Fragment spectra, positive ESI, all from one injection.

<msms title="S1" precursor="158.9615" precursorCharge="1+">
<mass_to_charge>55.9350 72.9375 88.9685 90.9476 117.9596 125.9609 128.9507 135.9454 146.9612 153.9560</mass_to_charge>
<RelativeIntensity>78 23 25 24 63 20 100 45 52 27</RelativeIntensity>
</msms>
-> Reads as inorganic or metal-containing ion. Estimated probability 0.80. Observed at 3.9 min.

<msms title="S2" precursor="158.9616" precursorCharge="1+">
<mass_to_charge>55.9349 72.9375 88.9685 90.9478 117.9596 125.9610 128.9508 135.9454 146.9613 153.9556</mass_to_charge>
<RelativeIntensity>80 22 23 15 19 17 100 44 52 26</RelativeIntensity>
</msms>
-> Reads as inorganic or metal-containing ion. Estimated probability 0.80. Observed at 0.5 min.

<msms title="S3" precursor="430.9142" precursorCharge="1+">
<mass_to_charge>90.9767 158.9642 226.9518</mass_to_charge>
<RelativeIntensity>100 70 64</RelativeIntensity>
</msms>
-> Reads as salt cluster ion (C6H6O12Na7+). Estimated probability 0.84. Observed at 0.3 min.

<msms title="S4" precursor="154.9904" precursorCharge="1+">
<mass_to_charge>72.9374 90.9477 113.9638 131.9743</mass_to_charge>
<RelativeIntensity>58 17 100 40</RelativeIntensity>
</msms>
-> Reads as inorganic or metal-containing ion. Estimated probability 0.80. Observed at 1.1 min.

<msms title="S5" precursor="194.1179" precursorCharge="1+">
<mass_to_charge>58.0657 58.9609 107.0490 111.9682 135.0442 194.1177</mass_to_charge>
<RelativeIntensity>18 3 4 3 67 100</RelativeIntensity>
<ion>"C3H8N+" "" "C7H7O+ loss of C4H9NO" "" "C8H7O2+ loss of C3H9N" "precursor"</ion>
</msms>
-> Ion formula probably C11H16NO2+. This spectrum alone may not be enough to confirm it. Estimated probability 0.84. Observed at 4.4 min.
Structure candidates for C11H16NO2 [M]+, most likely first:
0.41 (4-carboxyphenyl)methyl-trimethylazanium, C[N+](C)(C)Cc1ccc(C(=O)O)cc1
0.04 (3-carboxyphenyl)methyl-trimethylazanium, C[N+](C)(C)Cc1cccc(C(=O)O)c1
0.55 something else

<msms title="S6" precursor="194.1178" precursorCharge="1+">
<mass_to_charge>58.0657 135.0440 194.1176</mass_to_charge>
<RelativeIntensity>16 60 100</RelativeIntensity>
<ion>"C3H8N+" "C8H7O2+ loss of C3H9N" "precursor"</ion>
</msms>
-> [M]+ of C11H16NO2; best candidate, uncertain: (4-carboxyphenyl)methyl-trimethylazanium, C[N+](C)(C)Cc1ccc(C(=O)O)cc1. Estimated probability 0.58. Observed at 2.8 min.
Structure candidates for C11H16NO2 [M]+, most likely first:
0.58 (4-carboxyphenyl)methyl-trimethylazanium, C[N+](C)(C)Cc1ccc(C(=O)O)cc1
0.06 (3-carboxyphenyl)methyl-trimethylazanium, C[N+](C)(C)Cc1cccc(C(=O)O)c1
0.36 something else

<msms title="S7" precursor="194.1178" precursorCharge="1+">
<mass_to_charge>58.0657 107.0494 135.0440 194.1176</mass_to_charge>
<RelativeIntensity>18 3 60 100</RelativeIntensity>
<ion>"C3H8N+" "C7H7O+ loss of C4H9NO" "C8H7O2+ loss of C3H9N" "precursor"</ion>
</msms>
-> [M]+ of C11H16NO2; best candidate, uncertain: (4-carboxyphenyl)methyl-trimethylazanium, C[N+](C)(C)Cc1ccc(C(=O)O)cc1. Estimated probability 0.58. Observed at 0.5 min.
Structure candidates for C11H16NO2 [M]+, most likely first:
0.58 (4-carboxyphenyl)methyl-trimethylazanium, C[N+](C)(C)Cc1ccc(C(=O)O)cc1
0.06 (3-carboxyphenyl)methyl-trimethylazanium, C[N+](C)(C)Cc1cccc(C(=O)O)c1
0.36 something else

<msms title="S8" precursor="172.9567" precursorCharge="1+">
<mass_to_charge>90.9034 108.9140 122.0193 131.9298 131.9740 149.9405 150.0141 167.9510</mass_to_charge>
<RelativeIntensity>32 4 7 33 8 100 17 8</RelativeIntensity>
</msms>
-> Reads as inorganic or metal-containing ion. Estimated probability 0.80. Observed at 2.6 min.

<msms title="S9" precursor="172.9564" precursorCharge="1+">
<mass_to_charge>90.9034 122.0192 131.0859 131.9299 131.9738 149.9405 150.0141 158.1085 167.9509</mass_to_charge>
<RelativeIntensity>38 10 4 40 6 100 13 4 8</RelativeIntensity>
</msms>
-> Reads as inorganic or metal-containing ion. Estimated probability 0.80. Observed at 3.4 min.

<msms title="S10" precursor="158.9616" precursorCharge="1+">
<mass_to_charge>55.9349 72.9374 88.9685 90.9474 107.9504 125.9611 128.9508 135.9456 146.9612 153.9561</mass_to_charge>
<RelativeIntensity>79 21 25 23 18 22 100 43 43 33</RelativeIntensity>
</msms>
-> Reads as inorganic or metal-containing ion. Estimated probability 0.80. Observed at 1.6 min.

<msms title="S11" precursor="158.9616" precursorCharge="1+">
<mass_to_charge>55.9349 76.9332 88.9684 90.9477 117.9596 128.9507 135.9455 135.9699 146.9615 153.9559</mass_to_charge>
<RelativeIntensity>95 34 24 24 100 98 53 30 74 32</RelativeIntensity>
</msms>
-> Reads as inorganic or metal-containing ion. Estimated probability 0.80. Observed at 4.6 min.

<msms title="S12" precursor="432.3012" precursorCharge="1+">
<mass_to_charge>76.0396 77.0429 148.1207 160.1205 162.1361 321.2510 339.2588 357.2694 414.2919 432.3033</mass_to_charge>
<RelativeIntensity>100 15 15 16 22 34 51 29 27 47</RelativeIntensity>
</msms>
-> Ion formula probably C26H40NO4+. What was isolated is the M+2 isotope of that ion. Observed at 2.9 min.

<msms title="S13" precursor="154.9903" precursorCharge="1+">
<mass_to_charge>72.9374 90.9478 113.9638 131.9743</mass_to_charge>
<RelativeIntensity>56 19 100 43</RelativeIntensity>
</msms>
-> Reads as inorganic or metal-containing ion. Estimated probability 0.80. Observed at 4.6 min.

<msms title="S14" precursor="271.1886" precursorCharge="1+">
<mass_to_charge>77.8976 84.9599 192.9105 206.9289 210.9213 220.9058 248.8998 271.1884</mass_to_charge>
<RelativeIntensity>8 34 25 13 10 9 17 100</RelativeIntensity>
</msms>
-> Reads as inorganic or metal-containing ion. Estimated probability 0.80. Observed at 3.3 min.

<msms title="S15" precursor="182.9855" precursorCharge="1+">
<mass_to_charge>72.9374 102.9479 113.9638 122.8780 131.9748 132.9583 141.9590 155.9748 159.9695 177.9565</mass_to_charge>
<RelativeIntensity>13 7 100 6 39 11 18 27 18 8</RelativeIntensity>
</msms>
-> Reads as inorganic or metal-containing ion. Estimated probability 0.80. Observed at 0.6 min.

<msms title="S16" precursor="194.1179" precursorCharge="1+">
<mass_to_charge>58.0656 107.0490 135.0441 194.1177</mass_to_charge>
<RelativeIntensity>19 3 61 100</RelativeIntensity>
<ion>"C3H8N+" "C7H7O+ loss of C4H9NO" "C8H7O2+ loss of C3H9N" "precursor"</ion>
</msms>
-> [M]+ of C11H16NO2; best candidate, uncertain: (4-carboxyphenyl)methyl-trimethylazanium, C[N+](C)(C)Cc1ccc(C(=O)O)cc1. Estimated probability 0.58. Observed at 2.3 min.
Structure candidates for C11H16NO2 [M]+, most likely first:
0.58 (4-carboxyphenyl)methyl-trimethylazanium, C[N+](C)(C)Cc1ccc(C(=O)O)cc1
0.06 (3-carboxyphenyl)methyl-trimethylazanium, C[N+](C)(C)Cc1cccc(C(=O)O)c1
0.36 something else

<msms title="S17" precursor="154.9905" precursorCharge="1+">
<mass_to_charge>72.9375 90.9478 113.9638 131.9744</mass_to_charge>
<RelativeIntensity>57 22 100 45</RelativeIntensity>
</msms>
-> Reads as inorganic or metal-containing ion. Estimated probability 0.80. Observed at 0.6 min.

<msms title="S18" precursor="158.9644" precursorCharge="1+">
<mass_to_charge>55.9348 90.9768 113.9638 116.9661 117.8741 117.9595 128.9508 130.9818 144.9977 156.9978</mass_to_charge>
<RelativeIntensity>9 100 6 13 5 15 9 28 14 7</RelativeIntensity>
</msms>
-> Reads as inorganic or metal-containing ion. Estimated probability 0.80. Observed at 0.3 min.

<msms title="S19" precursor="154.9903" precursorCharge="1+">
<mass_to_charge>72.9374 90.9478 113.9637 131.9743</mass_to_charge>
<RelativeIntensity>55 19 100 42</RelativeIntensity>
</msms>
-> Reads as inorganic or metal-containing ion. Estimated probability 0.80. Observed at 2.7 min.

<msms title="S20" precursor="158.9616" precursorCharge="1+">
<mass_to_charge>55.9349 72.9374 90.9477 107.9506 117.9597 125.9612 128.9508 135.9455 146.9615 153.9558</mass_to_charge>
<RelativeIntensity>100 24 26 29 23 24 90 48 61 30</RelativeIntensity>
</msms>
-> Reads as inorganic or metal-containing ion. Estimated probability 0.80. Observed at 1.1 min.

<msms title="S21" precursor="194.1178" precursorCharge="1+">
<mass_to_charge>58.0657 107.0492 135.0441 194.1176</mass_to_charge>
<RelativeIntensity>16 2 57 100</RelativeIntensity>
<ion>"C3H8N+" "C7H7O+ loss of C4H9NO" "C8H7O2+ loss of C3H9N" "precursor"</ion>
</msms>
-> [M]+ of C11H16NO2; best candidate, uncertain: (4-carboxyphenyl)methyl-trimethylazanium, C[N+](C)(C)Cc1ccc(C(=O)O)cc1. Estimated probability 0.58. Observed at 3.6 min.
Structure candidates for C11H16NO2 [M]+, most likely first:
0.58 (4-carboxyphenyl)methyl-trimethylazanium, C[N+](C)(C)Cc1ccc(C(=O)O)cc1
0.06 (3-carboxyphenyl)methyl-trimethylazanium, C[N+](C)(C)Cc1cccc(C(=O)O)c1
0.36 something else

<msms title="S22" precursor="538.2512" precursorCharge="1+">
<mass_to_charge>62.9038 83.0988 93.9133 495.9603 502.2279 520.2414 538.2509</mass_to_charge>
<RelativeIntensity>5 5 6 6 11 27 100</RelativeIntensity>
<ion>"" "" "" "" "C30H30F2N3O2+ loss of 2 H2O" "C30H32F2N3O3+ loss of H2O" "precursor"</ion>
</msms>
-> Ion formula probably C30H34F2N3O4+. A better scan would help confirm this. Estimated probability 0.77. Observed at 2.6 min.
Structure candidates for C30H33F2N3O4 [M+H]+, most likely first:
0.12 Cc1cccc(C(F)F)c1Oc1ccc(C(C)(C)O)cc1-c1cn(C)c(=O)c2[nH]c(C(=O)NC(C)(C)C)cc12
0.04 CC(C)(O)c1ccc(CN2CCC(c3ccc4ncc(C5CCC(=O)NC5=O)cc4c3F)C(C)(O)C2)cc1F
0.03 Cc1cc(F)cc(C)c1Oc1ccc(C(C)(O)CF)cc1-c1cn(C)c(=O)c2[nH]c(C(=O)NC(C)(C)C)cc12
0.81 something else

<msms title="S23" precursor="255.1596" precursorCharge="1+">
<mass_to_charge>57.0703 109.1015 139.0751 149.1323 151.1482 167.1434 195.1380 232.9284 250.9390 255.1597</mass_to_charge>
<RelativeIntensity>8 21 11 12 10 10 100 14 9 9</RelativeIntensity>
<ion>"C4H9+" "C8H13+" "C8H11O2+" "C11H17+" "C11H19+" "C11H19O+ loss of C3H4O3" "C12H19O2+ loss of C2H4O2" "" "" "precursor"</ion>
</msms>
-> Likely formula C14H22O4 ([M+H]+, ion C14H23O4+). Estimated probability 0.90. Observed at 3.4 min.

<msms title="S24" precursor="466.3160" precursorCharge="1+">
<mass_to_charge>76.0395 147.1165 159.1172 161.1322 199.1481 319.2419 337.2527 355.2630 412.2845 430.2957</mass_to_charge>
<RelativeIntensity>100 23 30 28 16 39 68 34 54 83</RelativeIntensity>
<ion>"C2H6NO2+" "C11H15+" "C12H15+" "C12H17+" "C15H19+" "C24H31+" "C24H33O+" "C24H35O2+" "C26H38NO3+ loss of 3 H2O" "C26H40NO4+ loss of 2 H2O"</ion>
</msms>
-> [M+H]+ of C26H43NO6; best candidate, uncertain: glycohyocholic acid, CC(CCC(=O)NCC(=O)O)C1CCC2C3C(O)C(O)C4CC(O)CCC4(C)C3CCC12C. Estimated probability 0.69. Observed at 2.9 min.
Structure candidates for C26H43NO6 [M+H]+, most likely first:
0.69 glycohyocholic acid, CC(CCC(=O)NCC(=O)O)C1CCC2C3C(O)C(O)C4CC(O)CCC4(C)C3CCC12C
0.31 something else

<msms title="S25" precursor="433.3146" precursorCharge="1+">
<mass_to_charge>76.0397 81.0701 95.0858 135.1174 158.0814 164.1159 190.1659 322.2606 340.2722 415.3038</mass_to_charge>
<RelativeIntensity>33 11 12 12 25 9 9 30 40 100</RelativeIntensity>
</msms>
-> The ion is C26H42NO4+. What was isolated is the M+1 isotope of that ion. Observed at 3.1 min.

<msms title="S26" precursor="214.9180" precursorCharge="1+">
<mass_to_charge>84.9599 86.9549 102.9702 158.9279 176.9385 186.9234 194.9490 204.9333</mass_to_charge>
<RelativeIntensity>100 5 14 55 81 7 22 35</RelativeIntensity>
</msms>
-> Reads as inorganic or metal-containing ion. Estimated probability 0.80. Observed at 4.4 min.

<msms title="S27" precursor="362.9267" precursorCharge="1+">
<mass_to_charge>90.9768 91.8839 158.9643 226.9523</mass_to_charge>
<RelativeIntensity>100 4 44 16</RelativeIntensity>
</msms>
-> Reads as inorganic or metal-containing ion. Estimated probability 0.80. Observed at 0.3 min.

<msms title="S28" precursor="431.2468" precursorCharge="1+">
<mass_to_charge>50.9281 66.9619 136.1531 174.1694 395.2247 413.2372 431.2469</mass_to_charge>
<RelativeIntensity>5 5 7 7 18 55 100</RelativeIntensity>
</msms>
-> Precursor loses H2O to 413.2372, 2 H2O to 395.2247. Formula candidates: C25H36ClN2O2+, score 0.14. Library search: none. Observed at 3.8 min.

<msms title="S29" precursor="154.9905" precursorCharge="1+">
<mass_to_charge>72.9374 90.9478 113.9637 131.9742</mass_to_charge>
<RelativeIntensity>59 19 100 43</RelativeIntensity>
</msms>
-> Reads as inorganic or metal-containing ion. Estimated probability 0.80. Observed at 4.0 min.

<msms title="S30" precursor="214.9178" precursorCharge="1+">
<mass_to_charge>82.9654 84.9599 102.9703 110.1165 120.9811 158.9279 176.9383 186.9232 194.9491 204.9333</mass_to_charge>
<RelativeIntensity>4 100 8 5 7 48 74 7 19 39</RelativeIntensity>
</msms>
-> Reads as inorganic or metal-containing ion. Estimated probability 0.80. Observed at 3.9 min.

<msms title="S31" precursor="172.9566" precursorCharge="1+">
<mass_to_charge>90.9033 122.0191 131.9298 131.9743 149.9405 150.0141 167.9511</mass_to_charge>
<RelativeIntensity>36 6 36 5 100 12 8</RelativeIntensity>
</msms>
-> Reads as inorganic or metal-containing ion. Estimated probability 0.80. Observed at 4.0 min.

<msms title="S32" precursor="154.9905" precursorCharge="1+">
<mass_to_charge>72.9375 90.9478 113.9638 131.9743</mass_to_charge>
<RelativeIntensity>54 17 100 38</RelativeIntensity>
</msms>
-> Reads as inorganic or metal-containing ion. Estimated probability 0.80. Observed at 1.9 min.

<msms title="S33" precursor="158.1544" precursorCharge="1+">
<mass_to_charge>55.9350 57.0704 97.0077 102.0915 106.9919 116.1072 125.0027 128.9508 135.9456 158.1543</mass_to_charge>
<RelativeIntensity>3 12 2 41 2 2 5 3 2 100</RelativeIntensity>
<ion>"" "C4H9+" "" "C5H12NO+ loss of C4H8" "" "C6H14NO+ loss of C3H6" "" "" "" "precursor"</ion>
</msms>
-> Likely formula C9H19NO ([M+H]+, ion C9H20NO+). Estimated probability 0.88. Observed at 3.3 min.
Structure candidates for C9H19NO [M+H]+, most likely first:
0.06 3-methyl-N-(2-methylpropyl)butanamide, CC(C)CNC(=O)CC(C)C
0.06 N-(2-methylpropyl)pentanamide, CCCCC(=O)NCC(C)C
0.05 N,N-dibutylformamide, CCCCN(C=O)CCCC
0.83 something else

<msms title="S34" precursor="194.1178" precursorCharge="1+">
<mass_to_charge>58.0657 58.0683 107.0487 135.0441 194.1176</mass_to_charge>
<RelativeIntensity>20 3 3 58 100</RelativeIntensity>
<ion>"C3H8N+" "" "C7H7O+ loss of C4H9NO" "C8H7O2+ loss of C3H9N" "precursor"</ion>
</msms>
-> [M]+ of C11H16NO2; best candidate, uncertain: (4-carboxyphenyl)methyl-trimethylazanium, C[N+](C)(C)Cc1ccc(C(=O)O)cc1. Estimated probability 0.58. Observed at 1.6 min.
Structure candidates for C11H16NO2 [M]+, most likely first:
0.58 (4-carboxyphenyl)methyl-trimethylazanium, C[N+](C)(C)Cc1ccc(C(=O)O)cc1
0.06 (3-carboxyphenyl)methyl-trimethylazanium, C[N+](C)(C)Cc1cccc(C(=O)O)c1
0.36 something else

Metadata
Mass spectrometer: Q Exactive
Study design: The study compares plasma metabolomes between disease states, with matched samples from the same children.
Run details: extract: methanol-water 1:1; run type: standard; material: standard mix of compounds; method: C18 reverse phase, positive mode, Q Exactive
Data set: Kawasaki Disease - Blood Plasma - Untargeted LC-MS
